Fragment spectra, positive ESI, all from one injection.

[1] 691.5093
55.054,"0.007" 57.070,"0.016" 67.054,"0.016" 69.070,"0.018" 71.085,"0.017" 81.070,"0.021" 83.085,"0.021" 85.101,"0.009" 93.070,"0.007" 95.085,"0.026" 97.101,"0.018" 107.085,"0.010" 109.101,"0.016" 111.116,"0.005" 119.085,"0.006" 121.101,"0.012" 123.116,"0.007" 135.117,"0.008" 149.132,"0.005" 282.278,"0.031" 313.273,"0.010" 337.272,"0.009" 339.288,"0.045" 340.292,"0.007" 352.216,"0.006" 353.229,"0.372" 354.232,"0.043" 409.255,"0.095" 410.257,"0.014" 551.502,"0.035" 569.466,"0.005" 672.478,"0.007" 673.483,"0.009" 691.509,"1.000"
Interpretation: Tentative composition C36H71N2O10+. Another ion of the same compound would help confirm this. Retention 9.0 min.

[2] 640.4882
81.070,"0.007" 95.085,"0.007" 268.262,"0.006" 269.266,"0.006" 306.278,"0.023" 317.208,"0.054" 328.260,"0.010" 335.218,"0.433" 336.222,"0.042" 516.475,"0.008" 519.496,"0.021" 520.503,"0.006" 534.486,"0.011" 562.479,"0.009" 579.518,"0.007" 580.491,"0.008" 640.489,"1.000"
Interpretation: Assigned ions: 335.218 C18H32NaO4+, 317.208 C18H30NaO3+, 306.278 C20H36NO+. Tentative composition C38H67NNaO5+. Retention 9.0 min.

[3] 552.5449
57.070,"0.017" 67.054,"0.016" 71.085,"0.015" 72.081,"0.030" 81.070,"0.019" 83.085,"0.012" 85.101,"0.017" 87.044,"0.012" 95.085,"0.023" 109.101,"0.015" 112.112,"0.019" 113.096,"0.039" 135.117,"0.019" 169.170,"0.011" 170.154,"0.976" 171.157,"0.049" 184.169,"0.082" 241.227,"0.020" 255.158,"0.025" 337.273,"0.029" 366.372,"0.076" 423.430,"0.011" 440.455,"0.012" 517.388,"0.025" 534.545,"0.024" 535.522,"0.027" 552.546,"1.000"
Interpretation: Peaks explained: 366.372 C24H48NO+, 184.169 C11H22NO+, 170.154 C10H20NO+, 113.096 C7H13O+. Likely formula C34H69N3O2 ([M+H]+, ion C34H70N3O2+). Class: Fatty Acyls. Retention 9.0 min.
Candidates for C34H69N3O2 [M+H]+, with the chance of each: CCCCCCCCCCCCCCCCCCCC(=O)NCCCCNCCCNC(=O)CCCCCC (in silico) 12% | not listed 88%

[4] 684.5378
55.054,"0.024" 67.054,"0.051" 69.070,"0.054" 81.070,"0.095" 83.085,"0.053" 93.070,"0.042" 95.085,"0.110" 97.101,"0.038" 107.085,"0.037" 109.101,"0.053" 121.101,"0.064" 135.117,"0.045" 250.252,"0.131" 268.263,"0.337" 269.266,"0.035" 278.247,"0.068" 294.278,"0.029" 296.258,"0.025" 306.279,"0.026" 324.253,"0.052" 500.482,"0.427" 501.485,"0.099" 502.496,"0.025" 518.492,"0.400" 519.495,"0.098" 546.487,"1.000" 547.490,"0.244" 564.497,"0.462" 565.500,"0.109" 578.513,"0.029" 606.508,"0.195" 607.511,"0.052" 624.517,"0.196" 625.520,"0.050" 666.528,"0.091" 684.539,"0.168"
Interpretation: Main product ions: 564.497 C35H66NO4+, 546.487 C35H64NO3+. Tentative composition C39H74NO8+. Retention 9.0 min.

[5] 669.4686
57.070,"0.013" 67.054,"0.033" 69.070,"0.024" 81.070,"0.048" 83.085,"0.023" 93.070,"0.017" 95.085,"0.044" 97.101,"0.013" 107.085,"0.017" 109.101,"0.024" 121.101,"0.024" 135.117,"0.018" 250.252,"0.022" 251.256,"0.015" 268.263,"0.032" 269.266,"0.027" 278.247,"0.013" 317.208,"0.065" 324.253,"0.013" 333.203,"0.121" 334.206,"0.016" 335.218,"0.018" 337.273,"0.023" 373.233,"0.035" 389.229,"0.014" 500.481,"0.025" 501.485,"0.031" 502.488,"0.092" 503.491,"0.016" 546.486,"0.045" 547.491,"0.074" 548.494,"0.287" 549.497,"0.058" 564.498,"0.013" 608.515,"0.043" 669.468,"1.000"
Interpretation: Tentative composition C39H66NaO7+. This scan alone may not settle the call. Retention 9.0 min.

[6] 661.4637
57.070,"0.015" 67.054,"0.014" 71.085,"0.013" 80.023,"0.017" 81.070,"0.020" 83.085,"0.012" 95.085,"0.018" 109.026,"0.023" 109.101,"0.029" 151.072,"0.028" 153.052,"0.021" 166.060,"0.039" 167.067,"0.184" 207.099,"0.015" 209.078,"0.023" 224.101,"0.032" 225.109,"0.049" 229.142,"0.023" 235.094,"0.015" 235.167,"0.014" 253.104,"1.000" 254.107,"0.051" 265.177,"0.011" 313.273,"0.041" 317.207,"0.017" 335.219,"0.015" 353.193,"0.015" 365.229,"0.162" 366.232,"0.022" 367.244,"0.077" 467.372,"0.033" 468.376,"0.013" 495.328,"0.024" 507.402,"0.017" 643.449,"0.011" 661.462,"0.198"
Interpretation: Tentative composition C37H66NaO8+. Another ion of the same compound would help confirm this. Retention 9.0 min.

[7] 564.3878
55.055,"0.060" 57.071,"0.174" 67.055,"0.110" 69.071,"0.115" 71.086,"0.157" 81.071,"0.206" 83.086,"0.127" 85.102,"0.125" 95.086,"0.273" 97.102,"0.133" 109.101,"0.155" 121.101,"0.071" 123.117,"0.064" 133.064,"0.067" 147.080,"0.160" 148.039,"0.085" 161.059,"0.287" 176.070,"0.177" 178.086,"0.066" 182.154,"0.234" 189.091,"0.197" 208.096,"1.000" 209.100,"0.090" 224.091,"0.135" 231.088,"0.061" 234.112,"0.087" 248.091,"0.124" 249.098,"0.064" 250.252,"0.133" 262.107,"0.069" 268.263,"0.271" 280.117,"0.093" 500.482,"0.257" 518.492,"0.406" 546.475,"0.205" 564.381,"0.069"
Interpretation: Tentative composition C32H54NO7+. Retention 9.0 min.

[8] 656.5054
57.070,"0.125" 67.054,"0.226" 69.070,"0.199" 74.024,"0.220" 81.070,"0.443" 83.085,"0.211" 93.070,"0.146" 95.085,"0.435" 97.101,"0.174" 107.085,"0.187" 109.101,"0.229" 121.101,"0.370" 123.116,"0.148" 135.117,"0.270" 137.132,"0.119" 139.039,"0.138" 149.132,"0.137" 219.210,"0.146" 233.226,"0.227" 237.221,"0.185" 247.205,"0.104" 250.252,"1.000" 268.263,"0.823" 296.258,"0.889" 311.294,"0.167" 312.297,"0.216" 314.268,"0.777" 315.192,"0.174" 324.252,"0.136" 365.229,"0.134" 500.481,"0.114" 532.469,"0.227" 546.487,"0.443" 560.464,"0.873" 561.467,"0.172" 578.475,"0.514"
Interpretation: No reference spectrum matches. Ranked ion formulas (unconfirmed): C35H71NNaO8+, score 0.11. Fragments with one fitting formula: 135.117 C10H15+, 109.101 C8H13+, 95.085 C7H11+, 81.070 C6H9+, 67.054 C5H7+. Retention 9.0 min.

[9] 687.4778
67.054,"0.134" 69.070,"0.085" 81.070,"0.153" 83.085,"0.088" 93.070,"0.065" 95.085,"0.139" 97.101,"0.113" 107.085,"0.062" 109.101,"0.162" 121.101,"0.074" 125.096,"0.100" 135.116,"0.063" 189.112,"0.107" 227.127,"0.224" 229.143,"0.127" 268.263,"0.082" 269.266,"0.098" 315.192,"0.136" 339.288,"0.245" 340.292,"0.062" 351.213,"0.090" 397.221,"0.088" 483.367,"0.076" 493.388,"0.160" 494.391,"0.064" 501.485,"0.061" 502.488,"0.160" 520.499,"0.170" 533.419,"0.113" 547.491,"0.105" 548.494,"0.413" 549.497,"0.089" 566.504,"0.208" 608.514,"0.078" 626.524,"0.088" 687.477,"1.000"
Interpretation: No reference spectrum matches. Formula: undetermined. Fragments with one fitting formula: 109.101 C8H13+, 97.101 C7H13+, 95.085 C7H11+, 81.070 C6H9+, 67.054 C5H7+. Retention 9.0 min.

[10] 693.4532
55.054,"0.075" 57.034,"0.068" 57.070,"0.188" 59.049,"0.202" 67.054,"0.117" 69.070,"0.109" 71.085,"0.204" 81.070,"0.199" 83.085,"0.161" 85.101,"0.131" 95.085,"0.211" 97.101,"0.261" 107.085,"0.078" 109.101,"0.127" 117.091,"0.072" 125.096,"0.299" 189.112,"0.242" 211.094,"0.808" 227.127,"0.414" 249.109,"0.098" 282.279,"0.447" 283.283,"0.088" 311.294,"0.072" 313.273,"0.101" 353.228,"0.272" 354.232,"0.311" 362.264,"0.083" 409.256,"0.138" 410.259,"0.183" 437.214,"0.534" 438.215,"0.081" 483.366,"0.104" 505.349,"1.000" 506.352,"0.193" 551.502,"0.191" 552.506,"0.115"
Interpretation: Tentative composition C37H66NaO10+. Retention 9.0 min.

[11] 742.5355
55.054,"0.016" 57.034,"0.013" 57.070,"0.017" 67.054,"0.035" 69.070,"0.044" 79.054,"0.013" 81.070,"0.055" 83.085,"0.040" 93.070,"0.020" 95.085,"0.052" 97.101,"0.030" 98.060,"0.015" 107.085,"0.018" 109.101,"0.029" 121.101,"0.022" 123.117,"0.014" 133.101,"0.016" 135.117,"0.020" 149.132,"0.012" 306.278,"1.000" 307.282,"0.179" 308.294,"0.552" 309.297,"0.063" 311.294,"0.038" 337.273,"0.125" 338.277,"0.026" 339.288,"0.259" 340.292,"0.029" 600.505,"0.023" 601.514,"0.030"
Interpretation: [M+H]+ of C41H76NO8P; a weak lead is LNAPE 18:1/N-18:2, CCCCCC=CCC=CCCCCCCCC(=O)NCCOP(=O)(O)OCC(O)COC(=O)CCCCCCCC=CCCCCCCCC or something close to it. Retention 9.1 min.
Candidates for C41H76NO8P [M+H]+, with the chance of each: LNAPE 18:1/N-18:2, CCCCCC=CCC=CCCCCCCCC(=O)NCCOP(=O)(O)OCC(O)COC(=O)CCCCCCCC=CCCCCCCCC 56% | not listed 44%

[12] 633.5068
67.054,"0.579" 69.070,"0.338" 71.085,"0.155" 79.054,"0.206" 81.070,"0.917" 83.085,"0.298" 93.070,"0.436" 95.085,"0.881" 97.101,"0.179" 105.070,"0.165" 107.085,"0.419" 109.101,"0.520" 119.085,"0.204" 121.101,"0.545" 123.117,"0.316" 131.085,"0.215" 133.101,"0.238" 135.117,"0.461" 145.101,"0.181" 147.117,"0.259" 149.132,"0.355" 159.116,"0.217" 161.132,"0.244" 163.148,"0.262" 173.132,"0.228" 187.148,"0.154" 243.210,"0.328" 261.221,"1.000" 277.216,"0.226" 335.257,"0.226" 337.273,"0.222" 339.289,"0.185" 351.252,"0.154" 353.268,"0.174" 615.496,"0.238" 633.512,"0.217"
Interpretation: Tentative composition C39H69O6+. Retention 9.1 min.

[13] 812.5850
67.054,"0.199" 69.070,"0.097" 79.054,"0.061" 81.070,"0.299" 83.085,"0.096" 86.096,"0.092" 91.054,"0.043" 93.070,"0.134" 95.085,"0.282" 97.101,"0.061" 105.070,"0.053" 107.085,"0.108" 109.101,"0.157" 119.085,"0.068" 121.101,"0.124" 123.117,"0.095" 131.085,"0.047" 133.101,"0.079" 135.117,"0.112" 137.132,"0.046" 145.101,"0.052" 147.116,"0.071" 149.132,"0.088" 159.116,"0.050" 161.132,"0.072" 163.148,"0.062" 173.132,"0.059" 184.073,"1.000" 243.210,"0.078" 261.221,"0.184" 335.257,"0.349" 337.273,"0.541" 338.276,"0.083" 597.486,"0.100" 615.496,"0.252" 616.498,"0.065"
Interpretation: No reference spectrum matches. Formula: undetermined. Fragments with one fitting formula: 109.101 C8H13+, 95.085 C7H11+, 93.070 C7H9+, 81.070 C6H9+, 67.054 C5H7+. Retention 9.1 min.

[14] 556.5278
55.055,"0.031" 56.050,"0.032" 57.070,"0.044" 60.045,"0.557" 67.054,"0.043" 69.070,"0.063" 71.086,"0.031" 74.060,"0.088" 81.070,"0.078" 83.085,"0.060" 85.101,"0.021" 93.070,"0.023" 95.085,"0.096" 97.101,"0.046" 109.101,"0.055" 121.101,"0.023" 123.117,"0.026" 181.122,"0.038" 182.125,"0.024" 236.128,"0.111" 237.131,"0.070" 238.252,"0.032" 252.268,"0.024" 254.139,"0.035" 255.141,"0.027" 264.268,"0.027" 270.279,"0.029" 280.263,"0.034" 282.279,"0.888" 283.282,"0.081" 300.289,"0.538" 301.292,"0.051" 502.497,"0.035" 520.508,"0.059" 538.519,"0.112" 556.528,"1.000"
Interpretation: Main product ions: 538.519 C34H68NO3+, 300.289 C18H38NO2+, 282.279 C18H36NO+, 60.045 C2H6NO+. Tentatively the lipid Cer 34:0;O3 (C34H69NO4, [M+H]+). Retention 9.1 min.

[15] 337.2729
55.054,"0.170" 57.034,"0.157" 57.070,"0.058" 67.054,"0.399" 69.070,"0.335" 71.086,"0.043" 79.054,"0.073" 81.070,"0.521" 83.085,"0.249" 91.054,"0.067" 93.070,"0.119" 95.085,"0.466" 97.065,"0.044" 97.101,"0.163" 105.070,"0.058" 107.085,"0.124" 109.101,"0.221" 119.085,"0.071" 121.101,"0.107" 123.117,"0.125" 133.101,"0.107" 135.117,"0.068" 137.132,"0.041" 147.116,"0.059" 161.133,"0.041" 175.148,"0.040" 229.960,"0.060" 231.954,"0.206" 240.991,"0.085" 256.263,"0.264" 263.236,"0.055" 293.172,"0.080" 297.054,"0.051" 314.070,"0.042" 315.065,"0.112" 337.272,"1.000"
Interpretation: Fragment formulas: 109.101 C8H13+, 95.085 C7H11+, 83.085 C6H11+, 81.070 C6H9+, 69.070 C5H9+, 67.054 C5H7+. Tentatively the lipid MG 18:2 (C21H38O4, [M+H-H2O]+). Retention 9.1 min.

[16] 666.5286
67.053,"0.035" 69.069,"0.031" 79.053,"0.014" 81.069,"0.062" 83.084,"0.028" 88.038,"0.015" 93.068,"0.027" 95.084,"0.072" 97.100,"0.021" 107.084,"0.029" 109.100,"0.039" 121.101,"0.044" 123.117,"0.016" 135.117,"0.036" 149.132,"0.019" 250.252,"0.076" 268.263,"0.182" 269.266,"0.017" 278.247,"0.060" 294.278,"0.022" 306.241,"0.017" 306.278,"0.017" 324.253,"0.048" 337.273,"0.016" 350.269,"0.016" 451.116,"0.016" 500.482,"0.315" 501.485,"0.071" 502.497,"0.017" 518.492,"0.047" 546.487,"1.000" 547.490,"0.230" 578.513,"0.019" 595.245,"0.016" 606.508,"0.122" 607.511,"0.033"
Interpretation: Likely formula C39H71NO7 ([M+H]+, ion C39H72NO7+). Retention 9.1 min.

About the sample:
Source: Alternaria
Instrument: Q Exactive
Study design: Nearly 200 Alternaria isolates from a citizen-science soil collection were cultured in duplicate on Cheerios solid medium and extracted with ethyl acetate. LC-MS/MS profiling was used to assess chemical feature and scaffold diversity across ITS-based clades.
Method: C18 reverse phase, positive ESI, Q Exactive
Time: 3 weeks
Material: fungal culture extract
Extract: ethyl acetate
Dataset: Chemical and Genetic Fungal Diversity
